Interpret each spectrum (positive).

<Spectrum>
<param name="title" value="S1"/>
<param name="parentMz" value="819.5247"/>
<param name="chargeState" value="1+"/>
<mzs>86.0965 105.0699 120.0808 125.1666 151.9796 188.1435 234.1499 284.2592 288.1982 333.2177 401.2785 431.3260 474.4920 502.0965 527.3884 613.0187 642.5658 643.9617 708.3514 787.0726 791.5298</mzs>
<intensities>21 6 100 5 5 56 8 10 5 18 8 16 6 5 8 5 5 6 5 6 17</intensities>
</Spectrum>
Neutral losses: CO to 791.5298. By mass alone: 120.0808 C8H10N+, 105.0699 C8H9+, 86.0965 C5H12N+. RT = 533 s

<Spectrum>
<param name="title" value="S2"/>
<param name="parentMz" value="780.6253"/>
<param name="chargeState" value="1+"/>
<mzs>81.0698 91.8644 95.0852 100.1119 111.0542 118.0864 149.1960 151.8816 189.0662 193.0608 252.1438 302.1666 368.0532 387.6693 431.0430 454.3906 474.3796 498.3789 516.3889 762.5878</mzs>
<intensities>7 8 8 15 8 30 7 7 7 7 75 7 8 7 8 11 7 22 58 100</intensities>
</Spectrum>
By mass alone: 118.0864 C5H12NO2+, 100.1119 C6H14N+, 95.0852 C7H11+, 81.0698 C6H9+. RT = 535 s

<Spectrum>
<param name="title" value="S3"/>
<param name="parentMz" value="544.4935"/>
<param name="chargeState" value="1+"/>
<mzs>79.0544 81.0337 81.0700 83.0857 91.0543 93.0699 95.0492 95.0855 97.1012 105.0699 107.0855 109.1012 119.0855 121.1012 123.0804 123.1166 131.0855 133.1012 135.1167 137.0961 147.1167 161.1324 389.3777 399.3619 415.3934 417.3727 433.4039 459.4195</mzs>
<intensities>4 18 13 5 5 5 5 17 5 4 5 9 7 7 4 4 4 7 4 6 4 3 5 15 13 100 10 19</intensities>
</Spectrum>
C32H66NO5+; most likely C32H62O5 as [M+NH4]+. No structure assigned. Some main peaks are unassigned, so the spectrum may be mixed. RT = 541 s

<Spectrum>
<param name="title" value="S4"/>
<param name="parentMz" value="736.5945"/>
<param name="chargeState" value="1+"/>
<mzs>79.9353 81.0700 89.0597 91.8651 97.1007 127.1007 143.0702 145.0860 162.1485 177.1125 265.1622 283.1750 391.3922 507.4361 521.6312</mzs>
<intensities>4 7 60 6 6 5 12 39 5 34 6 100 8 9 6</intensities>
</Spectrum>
Candidate ion formulas, none certain: C40H82NO10+ (score 0.78, explains 75%). If C40H82NO10+: main product ions: 391.3922 C27H51O+, 283.1750 C12H27O7+, 162.1485 C8H20NO2+, 145.0860 C7H13O3+, 143.0702 C7H11O3+, 97.1007 C7H13+, 81.0700 C6H9+. RT = 548 s

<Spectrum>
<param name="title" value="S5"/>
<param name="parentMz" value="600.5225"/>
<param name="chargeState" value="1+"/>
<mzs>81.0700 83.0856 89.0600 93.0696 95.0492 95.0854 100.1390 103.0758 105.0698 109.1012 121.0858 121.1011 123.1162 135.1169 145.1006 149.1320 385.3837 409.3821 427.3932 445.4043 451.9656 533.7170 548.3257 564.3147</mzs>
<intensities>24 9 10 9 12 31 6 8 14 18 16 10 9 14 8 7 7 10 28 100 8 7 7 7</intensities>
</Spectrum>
Tentative composition C35H70NO6+. A better scan would help confirm this. Confidence 0.62. RT = 563 s.
Peak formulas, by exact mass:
81.0700 = C6H9+
83.0856 = C6H11+
93.0696 = C7H9+
95.0492 = C6H7O+
95.0854 = C7H11+
103.0758 = C5H11O2+
105.0698 = C8H9+
109.1012 = C8H13+
121.0858 = C5H13O3+
121.1011 = C9H13+
123.1162 = C9H15+
135.1169 = C10H15+
145.1006 = C11H13+
149.1320 = C11H17+

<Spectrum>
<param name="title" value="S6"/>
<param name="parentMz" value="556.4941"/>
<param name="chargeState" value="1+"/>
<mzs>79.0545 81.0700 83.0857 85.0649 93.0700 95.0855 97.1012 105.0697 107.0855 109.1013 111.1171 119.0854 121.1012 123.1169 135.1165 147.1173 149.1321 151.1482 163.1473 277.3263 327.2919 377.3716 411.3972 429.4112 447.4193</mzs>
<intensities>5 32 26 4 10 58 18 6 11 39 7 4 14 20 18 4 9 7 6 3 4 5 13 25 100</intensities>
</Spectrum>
Tentative composition C33H66NO5+. RT = 573 s.
Peak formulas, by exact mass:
79.0545 = C6H7+
81.0700 = C6H9+
83.0857 = C6H11+
93.0700 = C7H9+
95.0855 = C7H11+
97.1012 = C7H13+
105.0697 = C8H9+
107.0855 = C8H11+
109.1013 = C8H13+
111.1171 = C8H15+
119.0854 = C9H11+
121.1012 = C9H13+
123.1169 = C9H15+
135.1165 = C10H15+
147.1173 = C11H15+
149.1321 = C11H17+
151.1482 = C11H19+
163.1473 = C12H19+
411.3972 = C30H51+ (C3H15NO5 lost)
429.4112 = C30H53O+ (C3H13NO4 lost)
447.4193 = C30H55O2+ (C3H11NO3 lost)

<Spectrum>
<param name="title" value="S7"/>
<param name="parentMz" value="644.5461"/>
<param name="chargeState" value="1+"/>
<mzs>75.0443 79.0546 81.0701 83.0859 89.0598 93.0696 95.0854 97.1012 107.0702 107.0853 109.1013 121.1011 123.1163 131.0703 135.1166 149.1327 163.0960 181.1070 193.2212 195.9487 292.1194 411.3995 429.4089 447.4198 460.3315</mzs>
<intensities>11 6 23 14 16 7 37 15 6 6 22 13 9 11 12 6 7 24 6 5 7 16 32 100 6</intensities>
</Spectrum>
By mass alone: 149.1327 C11H17+, 135.1166 C10H15+, 131.0703 C6H11O3+, 123.1163 C9H15+, 121.1011 C9H13+, 109.1013 C8H13+, 107.0853 C8H11+, 107.0702 C4H11O3+, 97.1012 C7H13+, 95.0854 C7H11+, 93.0696 C7H9+, 89.0598 C4H9O2+, 83.0859 C6H11+, 81.0701 C6H9+, 79.0546 C6H7+, 75.0443 C3H7O2+. RT = 579 s

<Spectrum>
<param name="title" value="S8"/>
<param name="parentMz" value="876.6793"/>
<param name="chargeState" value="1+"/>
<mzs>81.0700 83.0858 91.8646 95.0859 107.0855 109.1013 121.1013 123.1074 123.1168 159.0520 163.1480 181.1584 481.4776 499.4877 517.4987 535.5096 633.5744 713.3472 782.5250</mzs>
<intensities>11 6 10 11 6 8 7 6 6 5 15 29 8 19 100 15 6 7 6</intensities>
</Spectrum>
By mass alone: 163.1480 C12H19+, 123.1168 C9H15+, 121.1013 C9H13+, 109.1013 C8H13+, 107.0855 C8H11+, 95.0859 C7H11+, 83.0858 C6H11+, 81.0700 C6H9+. RT = 588 s

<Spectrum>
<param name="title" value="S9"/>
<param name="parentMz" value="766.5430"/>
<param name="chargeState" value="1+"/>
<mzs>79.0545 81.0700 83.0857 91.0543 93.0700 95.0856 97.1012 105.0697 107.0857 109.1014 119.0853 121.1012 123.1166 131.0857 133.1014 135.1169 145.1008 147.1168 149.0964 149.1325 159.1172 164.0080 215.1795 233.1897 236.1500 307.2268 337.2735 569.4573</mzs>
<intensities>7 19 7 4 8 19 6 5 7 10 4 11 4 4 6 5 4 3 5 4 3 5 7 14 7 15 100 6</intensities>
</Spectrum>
Tentative composition C43H77NO8P+. A better scan would help confirm this. Confidence 0.65. RT = 591 s.
Peak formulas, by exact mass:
79.0545 = C6H7+
81.0700 = C6H9+
83.0857 = C6H11+
93.0700 = C7H9+
95.0856 = C7H11+
97.1012 = C7H13+
105.0697 = C8H9+
107.0857 = C8H11+
109.1014 = C8H13+
121.1012 = C9H13+
123.1166 = C9H15+
131.0857 = C10H11+
133.1014 = C10H13+
135.1169 = C10H15+
145.1008 = C11H13+
149.0964 = C10H13O+
149.1325 = C11H17+
215.1795 = C16H23+
233.1897 = C16H25O+
236.1500 = C10H22NO5+
307.2268 = C19H31O3+
337.2735 = C21H37O3+
569.4573 = C37H61O4+ (C6H16NO4P lost)

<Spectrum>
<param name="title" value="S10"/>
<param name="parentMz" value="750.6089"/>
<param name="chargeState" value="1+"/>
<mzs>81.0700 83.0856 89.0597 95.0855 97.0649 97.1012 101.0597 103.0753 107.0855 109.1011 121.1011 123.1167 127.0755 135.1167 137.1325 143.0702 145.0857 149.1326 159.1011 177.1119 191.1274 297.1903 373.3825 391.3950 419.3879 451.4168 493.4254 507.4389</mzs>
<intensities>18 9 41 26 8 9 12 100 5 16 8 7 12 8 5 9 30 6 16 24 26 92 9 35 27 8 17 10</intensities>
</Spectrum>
C41H84NO10+; most likely C41H80O10 as [M+NH4]+. No structure assigned. Confidence 0.81. RT = 593 s.
Peak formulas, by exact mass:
81.0700 = C6H9+
83.0856 = C6H11+
95.0855 = C7H11+
97.0649 = C6H9O+
97.1012 = C7H13+
101.0597 = C5H9O2+
103.0753 = C5H11O2+
107.0855 = C8H11+
109.1011 = C8H13+
121.1011 = C9H13+
123.1167 = C9H15+
127.0755 = C7H11O2+
135.1167 = C10H15+
137.1325 = C10H17+
143.0702 = C7H11O3+
145.0857 = C7H13O3+
149.1326 = C11H17+
159.1011 = C8H15O3+
191.1274 = C9H19O4+
297.1903 = C13H29O7+
373.3825 = C27H49+
391.3950 = C27H51O+

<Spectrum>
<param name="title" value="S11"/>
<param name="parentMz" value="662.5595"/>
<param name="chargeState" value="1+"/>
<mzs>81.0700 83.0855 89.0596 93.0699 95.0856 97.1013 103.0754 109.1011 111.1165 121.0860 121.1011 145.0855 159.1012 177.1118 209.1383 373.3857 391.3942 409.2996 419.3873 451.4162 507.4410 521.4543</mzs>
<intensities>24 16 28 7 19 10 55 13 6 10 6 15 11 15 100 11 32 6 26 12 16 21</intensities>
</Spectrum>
By mass alone: 121.1011 C9H13+, 121.0860 C5H13O3+, 111.1165 C8H15+, 109.1011 C8H13+, 103.0754 C5H11O2+, 97.1013 C7H13+, 95.0856 C7H11+, 93.0699 C7H9+, 89.0596 C4H9O2+, 83.0855 C6H11+, 81.0700 C6H9+. Candidate ion formulas, none certain: C36H77N3O5P+ (score 0.33, explains 93%). RT = 595 s

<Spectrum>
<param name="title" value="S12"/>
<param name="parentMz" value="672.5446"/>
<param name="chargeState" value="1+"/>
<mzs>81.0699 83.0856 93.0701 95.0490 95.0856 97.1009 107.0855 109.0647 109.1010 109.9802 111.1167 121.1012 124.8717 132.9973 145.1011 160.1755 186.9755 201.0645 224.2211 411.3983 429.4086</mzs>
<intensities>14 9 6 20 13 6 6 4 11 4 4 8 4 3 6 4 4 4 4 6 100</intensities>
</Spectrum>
By mass alone: 145.1011 C11H13+, 121.1012 C9H13+, 109.1010 C8H13+, 107.0855 C8H11+, 97.1009 C7H13+, 95.0856 C7H11+, 93.0701 C7H9+, 83.0856 C6H11+, 81.0699 C6H9+. RT = 607 s

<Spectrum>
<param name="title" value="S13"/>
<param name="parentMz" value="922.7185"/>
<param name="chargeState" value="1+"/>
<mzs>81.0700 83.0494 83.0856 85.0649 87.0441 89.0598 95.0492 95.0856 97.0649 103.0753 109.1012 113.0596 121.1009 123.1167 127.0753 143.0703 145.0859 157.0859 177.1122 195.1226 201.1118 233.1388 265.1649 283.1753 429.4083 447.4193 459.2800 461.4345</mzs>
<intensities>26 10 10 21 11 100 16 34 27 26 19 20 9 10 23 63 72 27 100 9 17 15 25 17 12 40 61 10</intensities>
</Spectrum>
By mass alone: 157.0859 C8H13O3+, 145.0859 C7H13O3+, 143.0703 C7H11O3+, 127.0753 C7H11O2+, 123.1167 C9H15+, 121.1009 C9H13+, 113.0596 C6H9O2+, 109.1012 C8H13+, 103.0753 C5H11O2+, 97.0649 C6H9O+, 95.0856 C7H11+, 95.0492 C6H7O+, 89.0598 C4H9O2+, 87.0441 C4H7O2+, 85.0649 C5H9O+, 83.0856 C6H11+, 83.0494 C5H7O+, 81.0700 C6H9+. RT = 612 s

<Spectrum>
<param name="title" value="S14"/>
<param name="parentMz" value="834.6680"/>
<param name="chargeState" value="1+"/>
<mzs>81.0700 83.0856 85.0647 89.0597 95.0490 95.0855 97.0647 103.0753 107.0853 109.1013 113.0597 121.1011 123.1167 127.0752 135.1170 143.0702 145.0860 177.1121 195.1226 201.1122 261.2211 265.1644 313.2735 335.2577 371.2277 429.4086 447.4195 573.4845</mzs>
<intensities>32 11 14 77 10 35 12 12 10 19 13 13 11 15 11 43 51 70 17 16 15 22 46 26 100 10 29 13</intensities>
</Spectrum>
By mass alone: 145.0860 C7H13O3+, 143.0702 C7H11O3+, 135.1170 C10H15+, 123.1167 C9H15+, 121.1011 C9H13+, 113.0597 C6H9O2+, 109.1013 C8H13+, 107.0853 C8H11+, 103.0753 C5H11O2+, 97.0647 C6H9O+, 95.0855 C7H11+, 95.0490 C6H7O+, 89.0597 C4H9O2+, 85.0647 C5H9O+, 83.0856 C6H11+, 81.0700 C6H9+. RT = 624 s

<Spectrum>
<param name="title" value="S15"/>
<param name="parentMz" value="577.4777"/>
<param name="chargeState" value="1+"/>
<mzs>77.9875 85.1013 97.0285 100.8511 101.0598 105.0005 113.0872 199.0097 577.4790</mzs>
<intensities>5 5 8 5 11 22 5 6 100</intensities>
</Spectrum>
By mass alone: 101.0598 C5H9O2+, 97.0285 C5H5O2+, 85.1013 C6H13+. RT = 625 s

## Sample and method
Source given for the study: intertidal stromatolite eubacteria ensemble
Acquired on: Q Exactive
Study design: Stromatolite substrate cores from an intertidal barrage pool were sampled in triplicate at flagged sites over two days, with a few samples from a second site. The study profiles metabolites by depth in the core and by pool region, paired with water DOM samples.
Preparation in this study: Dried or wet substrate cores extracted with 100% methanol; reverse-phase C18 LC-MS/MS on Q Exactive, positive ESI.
Setting: Middle of pool
Material: stromatolite substrate core
Method: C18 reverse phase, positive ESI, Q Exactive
Core depth: bottom
Extract: methanol (100%)
Time: day 1
Dataset: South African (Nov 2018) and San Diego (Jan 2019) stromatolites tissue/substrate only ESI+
